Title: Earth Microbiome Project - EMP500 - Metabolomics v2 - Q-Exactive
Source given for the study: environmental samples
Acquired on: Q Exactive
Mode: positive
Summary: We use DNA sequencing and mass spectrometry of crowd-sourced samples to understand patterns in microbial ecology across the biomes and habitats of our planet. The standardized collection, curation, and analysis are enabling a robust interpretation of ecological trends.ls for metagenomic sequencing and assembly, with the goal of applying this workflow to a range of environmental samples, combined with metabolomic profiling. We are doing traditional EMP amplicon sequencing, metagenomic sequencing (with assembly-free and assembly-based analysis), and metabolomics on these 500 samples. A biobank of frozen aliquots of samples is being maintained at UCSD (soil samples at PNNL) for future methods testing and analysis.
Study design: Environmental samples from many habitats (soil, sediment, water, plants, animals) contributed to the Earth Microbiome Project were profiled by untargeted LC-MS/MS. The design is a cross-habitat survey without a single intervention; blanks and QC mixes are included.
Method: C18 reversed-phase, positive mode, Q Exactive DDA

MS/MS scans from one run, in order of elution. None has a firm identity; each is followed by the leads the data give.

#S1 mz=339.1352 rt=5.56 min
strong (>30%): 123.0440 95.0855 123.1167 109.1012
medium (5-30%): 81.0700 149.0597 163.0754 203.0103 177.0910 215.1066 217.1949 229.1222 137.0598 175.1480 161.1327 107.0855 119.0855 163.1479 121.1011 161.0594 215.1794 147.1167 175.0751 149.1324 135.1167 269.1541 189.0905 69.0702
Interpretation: Low-mass fragments fit 163.1479 C12H19+, 161.1327 C12H17+, 149.1324 C11H17+, 147.1167 C11H15+, 137.0598 C8H9O2+, 135.1167 C10H15+, 123.1167 C9H15+, 123.0440 C7H7O2+, 121.1011 C9H13+, 119.0855 C9H11+, 109.1012 C8H13+, 107.0855 C8H11+, 95.0855 C7H11+, 81.0700 C6H9+, 69.0702 C5H9+. Candidate ion formulas, none certain: C17H24O5P+ (score 0.13, explains 95%). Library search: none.

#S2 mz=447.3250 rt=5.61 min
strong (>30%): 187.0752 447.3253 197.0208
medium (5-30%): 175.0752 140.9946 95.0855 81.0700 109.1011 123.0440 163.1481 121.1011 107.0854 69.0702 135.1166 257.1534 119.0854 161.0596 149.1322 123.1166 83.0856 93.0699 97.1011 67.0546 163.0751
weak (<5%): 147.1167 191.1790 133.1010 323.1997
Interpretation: Low-mass fragments fit 163.1481 C12H19+, 149.1322 C11H17+, 135.1166 C10H15+, 123.1166 C9H15+, 123.0440 C7H7O2+, 121.1011 C9H13+, 119.0854 C9H11+, 109.1011 C8H13+, 107.0854 C8H11+, 97.1011 C7H13+, 95.0855 C7H11+, 93.0699 C7H9+, 83.0856 C6H11+, 81.0700 C6H9+, 69.0702 C5H9+, 67.0546 C5H7+. No confident formula. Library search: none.

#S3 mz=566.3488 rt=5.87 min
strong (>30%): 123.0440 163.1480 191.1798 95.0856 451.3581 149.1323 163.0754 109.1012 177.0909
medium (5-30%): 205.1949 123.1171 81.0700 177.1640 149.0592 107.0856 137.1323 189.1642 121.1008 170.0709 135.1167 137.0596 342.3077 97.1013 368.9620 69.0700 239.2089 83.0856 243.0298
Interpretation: Likely formula C31H48O6S ([M+NH4]+, ion C31H52NO6S+). This ion alone may not settle the call. Estimated probability 0.75.
Fragment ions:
69.0700 = C5H9+
81.0700 = C6H9+
83.0856 = C6H11+
95.0856 = C7H11+
97.1013 = C7H13+
107.0856 = C8H11+
109.1012 = C8H13+
121.1008 = C9H13+
123.0440 = C7H7O2+
123.1171 = C9H15+
135.1167 = C10H15+
137.0596 = C8H9O2+
137.1323 = C10H17+
149.0592 = C9H9O2+
149.1323 = C11H17+
163.0754 = C10H11O2+
163.1480 = C12H19+
177.0909 = C11H13O2+
177.1640 = C13H21+
189.1642 = C14H21+
191.1798 = C14H23+
205.1949 = C15H25+
